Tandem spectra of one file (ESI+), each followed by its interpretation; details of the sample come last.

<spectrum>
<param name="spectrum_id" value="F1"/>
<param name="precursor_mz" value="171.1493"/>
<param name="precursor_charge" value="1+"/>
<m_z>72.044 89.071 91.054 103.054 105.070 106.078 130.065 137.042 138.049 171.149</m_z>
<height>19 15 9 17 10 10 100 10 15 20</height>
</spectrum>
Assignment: The ion is C9H19N2O+. This scan alone may not settle the call. Much of the strong signal is not assigned to this ion. Retention time: 37 s.

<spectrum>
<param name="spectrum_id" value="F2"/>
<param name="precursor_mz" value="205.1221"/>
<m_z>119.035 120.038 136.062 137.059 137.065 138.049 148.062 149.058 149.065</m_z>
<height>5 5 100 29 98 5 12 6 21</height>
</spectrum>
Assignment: Precursor loses C5H8 to 137.059. No confident formula. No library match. Retention time: 39 s.

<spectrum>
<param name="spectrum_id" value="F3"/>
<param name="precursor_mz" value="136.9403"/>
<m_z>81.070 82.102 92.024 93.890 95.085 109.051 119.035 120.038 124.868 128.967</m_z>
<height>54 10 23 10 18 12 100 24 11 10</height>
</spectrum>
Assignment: No confident formula. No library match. Retention time: 39 s.

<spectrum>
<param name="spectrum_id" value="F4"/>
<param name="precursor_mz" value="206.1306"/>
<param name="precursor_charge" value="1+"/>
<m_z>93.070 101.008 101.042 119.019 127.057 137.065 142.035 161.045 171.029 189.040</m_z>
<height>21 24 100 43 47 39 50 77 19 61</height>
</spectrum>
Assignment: Fragments with one fitting formula: 93.070 C7H9+. No confident formula. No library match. Retention time: 39 s.

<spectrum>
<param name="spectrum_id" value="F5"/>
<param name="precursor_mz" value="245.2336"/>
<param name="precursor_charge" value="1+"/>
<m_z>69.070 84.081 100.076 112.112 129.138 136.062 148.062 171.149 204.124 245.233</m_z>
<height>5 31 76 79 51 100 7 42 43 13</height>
<ion>"C5H9+ (loss of C7H20N4O)" "C5H10N+ (loss of C7H19N3O)" "C5H10NO+ (loss of C7H19N3)" "C7H14N+ (loss of C5H15N3O)" "C7H17N2+ (loss of C5H12N2O)" "" "" "C9H19N2O+ (loss of C3H10N2)" "" "C12H29N4O+ (precursor)"</ion>
</spectrum>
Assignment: Likely N1-acetylspermine, CC(=O)NCCCNCCCCNCCCN (C12H28N4O, [M+H]+). Class: Carboxylic acids and derivatives. Retention time: 40 s.
Chance of each structure for C12H28N4O [M+H]+: N1-acetylspermine, CC(=O)NCCCNCCCCNCCCN (0.88); other (0.12)

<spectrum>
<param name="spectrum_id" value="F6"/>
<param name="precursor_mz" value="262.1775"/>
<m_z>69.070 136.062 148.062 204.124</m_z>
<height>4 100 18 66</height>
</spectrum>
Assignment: Fragments with one fitting formula: 148.062 C6H6N5+, 136.062 C5H6N5+. Candidate ion formulas, none certain: C12H20N7+ (score 0.43, explains 67%). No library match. Retention time: 40 s.

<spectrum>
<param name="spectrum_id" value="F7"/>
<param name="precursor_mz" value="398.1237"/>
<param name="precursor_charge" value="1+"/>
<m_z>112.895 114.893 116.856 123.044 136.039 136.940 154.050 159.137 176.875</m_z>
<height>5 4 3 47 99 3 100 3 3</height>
<ion>"" "" "" "C7H7O2+" "C7H6NO2+" "" "C7H8NO3+" "" ""</ion>
</spectrum>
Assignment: Ion C21H20NO7+, likely [M+H]+ of C21H19NO7; structure open. Class: Benzene and substituted derivatives. Retention time: 40 s.
Chance of each structure for C21H19NO7 [M+H]+: O=C(O)c1cc(N(Cc2cc(O)ccc2O)Cc2cc(O)ccc2O)ccc1O (0.18); O=C(O)c1cc(N(Cc2cc(O)ccc2O)Cc2c(O)cccc2O)ccc1O (in silico) (0.14); other (0.68)

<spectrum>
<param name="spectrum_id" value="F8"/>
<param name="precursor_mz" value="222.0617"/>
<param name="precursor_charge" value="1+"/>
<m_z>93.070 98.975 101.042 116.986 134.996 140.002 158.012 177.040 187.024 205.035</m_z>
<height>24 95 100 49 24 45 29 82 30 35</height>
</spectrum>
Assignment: Reads as calcium adduct ion (CaC2H15N4O4Na+). Retention time: 41 s.

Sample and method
Mass spectrometer: Thermo Fusion
Run details: material: metabolite standards; method: positive ion mode; run type: standard
Study: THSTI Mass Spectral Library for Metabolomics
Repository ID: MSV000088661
